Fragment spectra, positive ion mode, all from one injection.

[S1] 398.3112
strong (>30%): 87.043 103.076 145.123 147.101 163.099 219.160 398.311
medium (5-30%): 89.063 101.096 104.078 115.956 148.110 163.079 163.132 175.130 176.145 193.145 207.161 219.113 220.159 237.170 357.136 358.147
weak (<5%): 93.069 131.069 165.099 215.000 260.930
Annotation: Ion formula probably C19H44NO7+. Eluted at 326 s.
Peak formulas, by exact mass: 87.043 = C4H7O2+; 93.069 = C7H9+; 101.096 = C6H13O+; 103.076 = C5H11O2+; 131.069 = C6H11O3+; 145.123 = C8H17O2+; 147.101 = C7H15O3+; 163.099 = C10H13NO+•; 163.132 = C8H19O3+; 207.161 = C13H21NO+•; 237.170 = C11H25O5+; 398.311 = C19H44NO7+ (precursor)

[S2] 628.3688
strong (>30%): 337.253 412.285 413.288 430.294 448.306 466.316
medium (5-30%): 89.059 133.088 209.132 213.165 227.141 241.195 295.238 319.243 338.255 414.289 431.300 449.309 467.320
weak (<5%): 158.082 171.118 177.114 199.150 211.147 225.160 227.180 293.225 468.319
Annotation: Likely formula C32H53NO11 ([M+H]+, ion C32H54NO11+). Class: Steroids and steroid derivatives. Eluted at 248 s.
Ranked candidates for C32H53NO11 [M+H]+: CC(CCC(=O)NCC(=O)O)C1CCC2C3C(O)CC4CC(OC5OC(CO)C(O)C(O)C5O)CCC4(C)C3CC(O)C12C (in silico) (8%); CC(CCC(=O)NCC(=O)O)C1CCC2C3C(O)CC4CC(O)CCC4(C)C3CC(OC3OC(CO)C(O)C(O)C3O)C12C (in silico) (3%); something else (89%)
Peak formulas, by exact mass: 89.059 = C4H9O2+; 209.132 = C16H17+; 227.180 = C17H23+; 241.195 = C18H25+; 293.225 = C22H29+; 319.243 = C24H31+; 337.253 = C24H33O+; 430.294 = C26H40NO4+; 431.300 = C23H43O7+; 448.306 = C26H42NO5+; 466.316 = C26H44NO6+

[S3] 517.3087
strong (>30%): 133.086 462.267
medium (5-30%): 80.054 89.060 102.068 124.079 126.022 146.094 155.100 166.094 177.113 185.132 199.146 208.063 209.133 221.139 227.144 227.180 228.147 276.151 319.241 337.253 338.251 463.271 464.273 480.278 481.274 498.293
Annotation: By mass alone: 89.060 C4H9O2+. Commonly read as 89.060 (polyethylene glycol unit), though other structures fit. No formula scored well. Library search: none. Eluted at 239 s.

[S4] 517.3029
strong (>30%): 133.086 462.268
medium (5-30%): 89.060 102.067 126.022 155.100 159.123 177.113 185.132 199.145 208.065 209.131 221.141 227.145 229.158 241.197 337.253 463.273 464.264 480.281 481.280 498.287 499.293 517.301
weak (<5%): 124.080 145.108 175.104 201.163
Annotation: Neutral losses: 2 H2O to 481.280. By mass alone: 89.060 C4H9O2+. Commonly read as 89.060 (polyethylene glycol unit), though other structures fit. No formula scored well. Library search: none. Eluted at 240 s.

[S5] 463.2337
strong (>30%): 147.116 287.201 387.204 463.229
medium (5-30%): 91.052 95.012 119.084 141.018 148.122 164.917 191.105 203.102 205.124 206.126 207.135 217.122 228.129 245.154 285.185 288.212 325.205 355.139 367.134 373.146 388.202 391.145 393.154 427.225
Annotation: Ion formula probably C25H35O8+. A better scan would help confirm this. Eluted at 300 s.
Peak formulas, by exact mass: 95.012 = C5H3O2+; 141.018 = C6H5O4+; 147.116 = C11H15+; 191.105 = C12H15O2+; 217.122 = C14H17O2+; 245.154 = C16H21O2+; 285.185 = C19H25O2+; 287.201 = C19H27O2+; 355.139 = C17H23O8+; 393.154 = C20H25O8+ (C5H10 lost); 463.229 = C25H35O8+ (precursor)

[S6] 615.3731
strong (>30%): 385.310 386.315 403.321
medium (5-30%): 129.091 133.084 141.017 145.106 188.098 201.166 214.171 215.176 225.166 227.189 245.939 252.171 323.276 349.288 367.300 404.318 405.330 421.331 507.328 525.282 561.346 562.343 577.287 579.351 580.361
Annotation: Likely formula C32H54O11 ([M+H]+, ion C32H55O11+). A better scan would help confirm this. Eluted at 261 s.
Peak formulas, by exact mass: 129.091 = C7H13O2+; 385.310 = C26H41O2+; 403.321 = C26H43O3+; 421.331 = C26H45O4+; 507.328 = C29H47O7+; 579.351 = C32H51O9+ (2 H2O lost); 580.361 = C32H52O9+•

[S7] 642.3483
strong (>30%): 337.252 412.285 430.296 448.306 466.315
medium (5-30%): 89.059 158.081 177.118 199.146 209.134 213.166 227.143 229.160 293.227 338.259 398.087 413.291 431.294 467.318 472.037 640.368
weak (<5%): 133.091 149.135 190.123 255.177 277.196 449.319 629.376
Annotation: [M+H]+ of C32H51NO12; a weak lead is CC(CCC(=O)NCC(=O)O)C1CCC2C3C(O)CC4CC(OC5OC(C(=O)O)C(O)C(O)C5O)CCC4(C)C3CC(O)C12C or something close to it. Class: Steroids and steroid derivatives. Eluted at 246 s.
Ranked candidates for C32H51NO12 [M+H]+: CC(CCC(=O)NCC(=O)O)C1CCC2C3C(O)CC4CC(OC5OC(C(=O)O)C(O)C(O)C5O)CCC4(C)C3CC(O)C12C (34%); CC(CCC(=O)NCC(=O)O)C1CCC2C3CCC4CC(OC5OC(C(=O)O)C(O)C(O)C5O)CC(O)C4(C)C3CC(O)C12C (8%); something else (58%)
Peak formulas, by exact mass: 89.059 = C4H9O2+; 158.081 = C7H12NO3+; 190.123 = C12H16NO+; 227.143 = C16H19O+; 277.196 = C21H25+; 293.227 = C22H29+; 337.252 = C24H33O+; 338.259 = C24H34O+•; 412.285 = C26H38NO3+; 430.296 = C26H40NO4+; 431.294 = C30H39O2+; 448.306 = C26H42NO5+; 466.315 = C26H44NO6+

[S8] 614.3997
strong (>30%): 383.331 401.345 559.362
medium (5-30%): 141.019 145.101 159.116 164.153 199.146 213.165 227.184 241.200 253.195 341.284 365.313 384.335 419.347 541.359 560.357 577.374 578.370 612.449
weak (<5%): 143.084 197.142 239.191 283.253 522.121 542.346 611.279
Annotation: By mass alone: 159.116 C12H15+, 145.101 C11H13+, 141.019 C6H5O4+. No formula scored well. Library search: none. Eluted at 304 s.

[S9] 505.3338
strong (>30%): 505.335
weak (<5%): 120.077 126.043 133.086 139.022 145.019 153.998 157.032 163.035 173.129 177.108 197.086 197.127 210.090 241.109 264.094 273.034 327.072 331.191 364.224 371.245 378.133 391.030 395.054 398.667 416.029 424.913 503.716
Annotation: Ion formula probably C24H50NaO9+. Another ion of the same compound would help confirm this. Eluted at 271 s.

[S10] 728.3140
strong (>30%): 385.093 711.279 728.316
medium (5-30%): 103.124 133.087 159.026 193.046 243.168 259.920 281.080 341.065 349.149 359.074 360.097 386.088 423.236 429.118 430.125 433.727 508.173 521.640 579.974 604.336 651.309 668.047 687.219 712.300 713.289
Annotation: By mass alone: 103.124 C5H15N2+. No formula scored well. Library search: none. Eluted at 275 s.

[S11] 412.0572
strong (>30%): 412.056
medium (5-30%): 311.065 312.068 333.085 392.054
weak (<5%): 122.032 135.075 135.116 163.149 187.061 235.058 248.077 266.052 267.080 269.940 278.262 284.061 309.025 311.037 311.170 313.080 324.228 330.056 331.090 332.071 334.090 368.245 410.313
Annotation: Likely formula C17H12F3N3O4S ([M+H]+, ion C17H13F3N3O4S+). Eluted at 281 s.

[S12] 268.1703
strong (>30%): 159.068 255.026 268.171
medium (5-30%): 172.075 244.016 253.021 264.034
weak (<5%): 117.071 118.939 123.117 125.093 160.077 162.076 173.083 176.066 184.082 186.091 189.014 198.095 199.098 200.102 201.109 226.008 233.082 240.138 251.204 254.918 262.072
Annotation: Likely formula C18H21NO ([M+H]+, ion C18H22NO+). Eluted at 284 s.

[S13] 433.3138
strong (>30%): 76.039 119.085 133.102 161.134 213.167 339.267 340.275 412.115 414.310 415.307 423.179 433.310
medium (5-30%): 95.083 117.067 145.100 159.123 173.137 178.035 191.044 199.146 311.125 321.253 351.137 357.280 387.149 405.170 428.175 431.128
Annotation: By mass alone: 159.123 C6H15N4O+, 119.085 C9H11+, 76.039 C2H6NO2+. No formula scored well. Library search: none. Eluted at 317 s.

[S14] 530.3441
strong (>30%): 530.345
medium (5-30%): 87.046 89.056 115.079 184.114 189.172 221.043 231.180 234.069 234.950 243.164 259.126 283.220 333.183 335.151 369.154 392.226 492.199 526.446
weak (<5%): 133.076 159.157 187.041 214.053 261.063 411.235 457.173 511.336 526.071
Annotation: The ion is C29H49NNaO6+. Another ion of the same compound would help confirm this. Eluted at 307 s.

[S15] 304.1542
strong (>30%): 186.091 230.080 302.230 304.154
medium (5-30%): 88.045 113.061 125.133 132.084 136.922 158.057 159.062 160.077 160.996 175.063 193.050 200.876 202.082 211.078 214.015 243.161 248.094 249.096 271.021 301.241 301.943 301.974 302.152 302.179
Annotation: The ion is C17H22NO4+. Eluted at 255 s.

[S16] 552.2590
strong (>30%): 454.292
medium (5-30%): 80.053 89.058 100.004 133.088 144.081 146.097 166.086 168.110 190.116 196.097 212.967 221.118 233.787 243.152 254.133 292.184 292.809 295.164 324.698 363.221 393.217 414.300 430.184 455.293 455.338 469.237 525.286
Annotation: Ion formula probably C26H43NNaO8S+. Eluted at 252 s.
Peak formulas, by exact mass: 144.081 = C10H10N+; 146.097 = C10H12N+; 166.086 = C9H12NO2+; 196.097 = C10H14NO3+; 212.967 = C2H6NaO8S+; 295.164 = C18H24NaO2+; 414.300 = C24H41NNaO3+; 454.292 = C26H41NNaO4+ (H2O4S lost)

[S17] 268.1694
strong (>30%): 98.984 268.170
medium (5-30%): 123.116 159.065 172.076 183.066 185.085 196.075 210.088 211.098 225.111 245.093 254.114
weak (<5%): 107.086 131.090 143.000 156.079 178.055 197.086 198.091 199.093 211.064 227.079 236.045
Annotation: Likely metal adduct ion. Eluted at 318 s.

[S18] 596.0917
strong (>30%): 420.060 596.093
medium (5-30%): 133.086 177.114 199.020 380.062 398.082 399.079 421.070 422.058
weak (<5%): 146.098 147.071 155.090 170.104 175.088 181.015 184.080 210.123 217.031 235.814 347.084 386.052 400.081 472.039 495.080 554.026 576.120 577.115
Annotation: Neutral losses: C6H8O6 to 420.060. No formula scored well. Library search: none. Eluted at 248 s.

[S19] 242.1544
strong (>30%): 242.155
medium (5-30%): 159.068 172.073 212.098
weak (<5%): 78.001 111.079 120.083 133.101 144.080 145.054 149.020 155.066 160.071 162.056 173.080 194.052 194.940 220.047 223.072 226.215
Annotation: By mass alone: 144.080 C10H10N+. No formula scored well. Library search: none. Eluted at 266 s.

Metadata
Species: Homo sapiens
Mass spectrometer: maXis impact HD
Sample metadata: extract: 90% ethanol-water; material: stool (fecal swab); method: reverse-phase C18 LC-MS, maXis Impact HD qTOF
Data set: American Gut Phase 1 - Metabolomics
Repository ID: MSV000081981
